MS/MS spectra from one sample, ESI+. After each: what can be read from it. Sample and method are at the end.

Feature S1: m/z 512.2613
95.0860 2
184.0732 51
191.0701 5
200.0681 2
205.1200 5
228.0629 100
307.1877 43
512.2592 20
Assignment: Ranked ion formulas (unconfirmed): C27H39NNaO7+ (score 0.48, explains 100%). Elutes at 7.1 min.

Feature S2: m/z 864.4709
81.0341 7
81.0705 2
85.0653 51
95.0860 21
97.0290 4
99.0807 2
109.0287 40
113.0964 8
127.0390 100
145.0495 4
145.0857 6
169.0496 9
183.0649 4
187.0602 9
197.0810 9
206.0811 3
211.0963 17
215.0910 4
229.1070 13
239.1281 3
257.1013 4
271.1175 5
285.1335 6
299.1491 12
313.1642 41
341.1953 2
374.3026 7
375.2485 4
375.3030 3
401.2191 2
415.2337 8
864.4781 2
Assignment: By mass alone: 127.0390 C6H7O3+, 113.0964 C7H13O+, 109.0287 C6H5O2+, 95.0860 C7H11+, 85.0653 C5H9O+, 81.0341 C5H5O+. Elutes at 7.1 min.

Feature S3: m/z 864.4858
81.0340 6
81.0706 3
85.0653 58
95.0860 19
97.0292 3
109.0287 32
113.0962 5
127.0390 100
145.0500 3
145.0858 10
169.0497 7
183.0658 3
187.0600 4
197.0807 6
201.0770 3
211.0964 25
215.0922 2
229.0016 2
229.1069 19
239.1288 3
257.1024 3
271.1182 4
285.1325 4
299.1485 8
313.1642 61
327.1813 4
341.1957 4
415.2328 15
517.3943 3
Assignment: By mass alone: 127.0390 C6H7O3+, 113.0962 C7H13O+, 109.0287 C6H5O2+, 95.0860 C7H11+, 85.0653 C5H9O+, 81.0340 C5H5O+. Elutes at 7.1 min.

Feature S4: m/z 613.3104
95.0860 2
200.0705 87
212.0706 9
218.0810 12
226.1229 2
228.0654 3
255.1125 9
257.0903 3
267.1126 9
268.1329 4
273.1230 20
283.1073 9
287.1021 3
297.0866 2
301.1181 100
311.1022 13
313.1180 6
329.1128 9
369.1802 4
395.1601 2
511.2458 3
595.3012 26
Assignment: [M+Na]+ of C31H46N2O9; best candidate, uncertain: CCCC1CC(OC)CC(C)CC2CC(OC(=O)C=CCCc3coc(C=CCNC(=O)OC)n3)CC(CC(=O)O1)O2. Another ion of the same compound would help confirm this. (p = 0.51). Elutes at 7.2 min.
Peaks: 595.3012: C31H44N2NaO8+ loss of H2O; 329.1128: C17H17N2O5+; 313.1180: C17H17N2O4+; 311.1022: C17H15N2O4+; 301.1181: C16H17N2O4+; 283.1073: C16H15N2O3+; 273.1230: C15H17N2O3+; 267.1126: C16H15N2O2+; 255.1125: C15H15N2O2+; 218.0810: C12H12NO3+; 212.0706: C13H10NO2+; 200.0705: C12H10NO2+

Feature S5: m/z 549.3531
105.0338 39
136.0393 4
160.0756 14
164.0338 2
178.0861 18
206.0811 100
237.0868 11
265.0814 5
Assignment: Best ion formula, uncertain: C30H49N2O7+. (p = 0.51). Elutes at 7.2 min.
Peaks: 265.0814: C12H13N2O5+; 237.0868: C11H13N2O4+; 206.0811: C11H12NO3+; 178.0861: C10H12NO2+; 160.0756: C10H10NO+; 136.0393: C7H6NO2+; 105.0338: C7H5O+

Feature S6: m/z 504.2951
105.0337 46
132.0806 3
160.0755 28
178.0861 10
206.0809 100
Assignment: Best ion formula, uncertain: C28H42NO7+. (p = 0.87). Elutes at 7.2 min.
Possible structures for C28H41NO7 [M+H]+ (probability): 11% CCCCCCC1C(=O)OC(C)C(NC(=O)c2ccccc2)C(=O)OCC(C)C1OC(=O)C(C)CC; 5% CCCCCCCC1C(=O)OC(C)C(NC(=O)c2ccccc2)C(=O)OC(C)C1OC(=O)C(C)CC (in silico); 84% not listed
Peaks: 206.0809: C11H12NO3+; 178.0861: C10H12NO2+; 160.0755: C10H10NO+; 105.0337: C7H5O+

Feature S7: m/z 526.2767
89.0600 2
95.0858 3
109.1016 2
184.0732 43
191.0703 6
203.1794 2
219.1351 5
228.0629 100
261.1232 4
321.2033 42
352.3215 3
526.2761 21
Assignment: Ranked ion formulas (unconfirmed): C28H41NNaO7+ (score 0.11, explains 92%). Elutes at 7.2 min.

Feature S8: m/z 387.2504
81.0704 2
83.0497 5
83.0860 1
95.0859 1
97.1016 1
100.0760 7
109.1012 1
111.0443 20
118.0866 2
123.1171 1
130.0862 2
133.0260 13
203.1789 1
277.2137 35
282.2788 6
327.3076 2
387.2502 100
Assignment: C22H36NaO4+; most likely C22H36O4 as [M+Na]+. No structure assigned. (p = 0.87). Elutes at 7.2 min.
Possible structures for C22H36O4 [M+Na]+ (probability): 18% CCCCCCC=CCCCCCCCC(=O)OCc1ccc(CO)o1 (in silico); 82% not listed
Peaks: 387.2502: C22H36NaO4+ (precursor); 277.2137: C16H30NaO2+; 133.0260: C6H6NaO2+; 111.0443: C6H7O2+; 83.0497: C5H7O+; 81.0704: C6H9+

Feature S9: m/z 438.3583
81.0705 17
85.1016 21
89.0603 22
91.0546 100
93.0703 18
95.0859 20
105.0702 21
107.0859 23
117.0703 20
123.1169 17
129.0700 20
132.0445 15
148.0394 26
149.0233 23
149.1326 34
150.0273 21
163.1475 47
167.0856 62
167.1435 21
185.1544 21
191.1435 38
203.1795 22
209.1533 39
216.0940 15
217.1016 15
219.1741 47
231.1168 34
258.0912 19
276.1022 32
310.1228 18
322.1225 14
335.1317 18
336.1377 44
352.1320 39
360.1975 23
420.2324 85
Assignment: Best ion formula, uncertain: C26H48NO4+. (p = 0.60). Elutes at 7.3 min.
Possible structures for C26H44O4 [M+NH4]+ (probability): 7% CC(CCCC(C)(C)O)C1CCC2C(=CC=C3CC(O)C(O)C(O)C3)CCCC21C; 5% Obeticholic acid, CCC1C(O)C2C3CCC(C(C)CCC(=O)O)C3(C)CCC2C2(C)CCC(O)CC12; 88% not listed
Peaks: 219.1741: C15H23O+; 209.1533: C13H21O2+; 203.1795: C15H23+; 191.1435: C13H19O+; 185.1544: C11H21O2+; 167.1435: C11H19O+; 167.0856: C13H11+; 163.1475: C12H19+; 149.1326: C11H17+; 149.0233: C8H5O3+; 148.0394: C8H6NO2+; 132.0445: C8H6NO+; 129.0700: C10H9+; 123.1169: C9H15+; 117.0703: C9H9+; 107.0859: C8H11+; 105.0702: C8H9+; 95.0859: C7H11+; 93.0703: C7H9+; 91.0546: C7H7+; 85.1016: C6H13+; 81.0705: C6H9+

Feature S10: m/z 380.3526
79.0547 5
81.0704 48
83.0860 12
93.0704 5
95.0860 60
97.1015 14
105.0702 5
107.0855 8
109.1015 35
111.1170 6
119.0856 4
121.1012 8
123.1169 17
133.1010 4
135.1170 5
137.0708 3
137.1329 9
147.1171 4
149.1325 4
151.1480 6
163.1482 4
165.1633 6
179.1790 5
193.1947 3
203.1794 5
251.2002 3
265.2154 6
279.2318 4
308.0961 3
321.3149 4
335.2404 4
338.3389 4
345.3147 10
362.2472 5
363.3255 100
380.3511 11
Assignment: C24H46NO2+; most likely C24H42O2 as [M+NH4]+. No structure assigned. (p = 0.83). Elutes at 7.3 min.
Peaks: 380.3511: C24H46NO2+ (precursor); 363.3255: C24H43O2+ loss of NH3; 345.3147: C24H41O+ loss of H2O + NH3; 265.2154: C17H29O2+; 203.1794: C15H23+; 179.1790: C13H23+; 165.1633: C12H21+; 151.1480: C11H19+; 147.1171: C11H15+; 137.1329: C10H17+; 135.1170: C10H15+; 123.1169: C9H15+; 121.1012: C9H13+; 111.1170: C8H15+; 109.1015: C8H13+; 107.0855: C8H11+; 105.0702: C8H9+; 97.1015: C7H13+; 95.0860: C7H11+; 93.0704: C7H9+; 83.0860: C6H11+; 81.0704: C6H9+; 79.0547: C6H7+

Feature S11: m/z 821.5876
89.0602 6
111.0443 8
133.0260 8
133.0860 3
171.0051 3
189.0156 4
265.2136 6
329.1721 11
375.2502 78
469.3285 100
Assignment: By mass alone: 111.0443 C6H7O2+, 89.0602 C4H9O2+. Elutes at 7.3 min.

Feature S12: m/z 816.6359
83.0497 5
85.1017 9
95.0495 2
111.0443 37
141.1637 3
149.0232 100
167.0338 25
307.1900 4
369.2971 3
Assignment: By mass alone: 111.0443 C6H7O2+, 85.1017 C6H13+. Elutes at 7.3 min.

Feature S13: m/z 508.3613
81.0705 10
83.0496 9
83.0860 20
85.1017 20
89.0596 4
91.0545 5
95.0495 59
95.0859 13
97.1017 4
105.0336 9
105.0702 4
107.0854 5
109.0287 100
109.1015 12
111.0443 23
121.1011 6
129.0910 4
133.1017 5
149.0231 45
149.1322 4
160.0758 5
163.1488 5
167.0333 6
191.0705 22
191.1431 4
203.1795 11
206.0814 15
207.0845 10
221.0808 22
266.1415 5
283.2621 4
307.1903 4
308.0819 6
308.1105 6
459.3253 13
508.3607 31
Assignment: By mass alone: 121.1011 C9H13+, 111.0443 C6H7O2+, 109.1015 C8H13+, 109.0287 C6H5O2+, 95.0859 C7H11+, 95.0495 C6H7O+, 85.1017 C6H13+, 83.0860 C6H11+, 83.0496 C5H7O+, 81.0705 C6H9+. Elutes at 7.4 min.

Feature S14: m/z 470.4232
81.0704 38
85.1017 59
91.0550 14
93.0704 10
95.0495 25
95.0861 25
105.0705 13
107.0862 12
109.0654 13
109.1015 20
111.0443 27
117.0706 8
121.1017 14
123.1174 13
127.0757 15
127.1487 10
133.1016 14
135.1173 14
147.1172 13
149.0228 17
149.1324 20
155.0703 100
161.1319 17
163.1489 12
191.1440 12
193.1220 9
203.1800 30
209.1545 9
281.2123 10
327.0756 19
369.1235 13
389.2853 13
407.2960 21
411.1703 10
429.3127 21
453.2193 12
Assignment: By mass alone: 163.1489 C12H19+, 161.1319 C12H17+, 155.0703 C8H11O3+, 149.1324 C11H17+, 147.1172 C11H15+, 135.1173 C10H15+, 133.1016 C10H13+, 127.1487 C9H19+, 127.0757 C7H11O2+, 123.1174 C9H15+, 121.1017 C9H13+, 117.0706 C9H9+, 111.0443 C6H7O2+, 109.1015 C8H13+, 109.0654 C7H9O+, 107.0862 C8H11+, 105.0705 C8H9+, 95.0861 C7H11+, 95.0495 C6H7O+, 93.0704 C7H9+, 91.0550 C7H7+, 85.1017 C6H13+, 81.0704 C6H9+. Elutes at 7.4 min.

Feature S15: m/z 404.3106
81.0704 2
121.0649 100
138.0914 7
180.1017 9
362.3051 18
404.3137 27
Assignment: By mass alone: 138.0914 C8H12NO+, 121.0649 C8H9O+. Elutes at 7.4 min.

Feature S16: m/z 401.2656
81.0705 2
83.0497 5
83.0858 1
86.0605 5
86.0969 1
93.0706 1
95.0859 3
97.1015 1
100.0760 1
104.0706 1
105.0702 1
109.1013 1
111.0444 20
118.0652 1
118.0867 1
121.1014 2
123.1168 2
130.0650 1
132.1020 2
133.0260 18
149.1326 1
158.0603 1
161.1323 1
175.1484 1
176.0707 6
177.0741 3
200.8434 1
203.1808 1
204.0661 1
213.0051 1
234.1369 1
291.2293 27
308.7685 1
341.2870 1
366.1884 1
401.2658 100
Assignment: Best ion formula, uncertain: C23H38NaO4+. (p = 0.54). Elutes at 7.4 min.
Peaks: 401.2658: C23H38NaO4+ (precursor); 291.2293: C17H32NaO2+; 149.1326: C11H17+; 133.0260: C6H6NaO2+; 123.1168: C9H15+; 121.1014: C9H13+; 111.0444: C6H7O2+; 109.1013: C8H13+; 95.0859: C7H11+; 83.0497: C5H7O+; 81.0705: C6H9+

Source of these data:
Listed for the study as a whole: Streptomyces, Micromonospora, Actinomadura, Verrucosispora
Mass spectrometer: Q Exactive
Sample: strain: PTE-049; extract: ethyl acetate; material: bacterial culture crude extract; method: Q Exactive, C18, positive mode; medium: medium A1; time: 7 days
Study: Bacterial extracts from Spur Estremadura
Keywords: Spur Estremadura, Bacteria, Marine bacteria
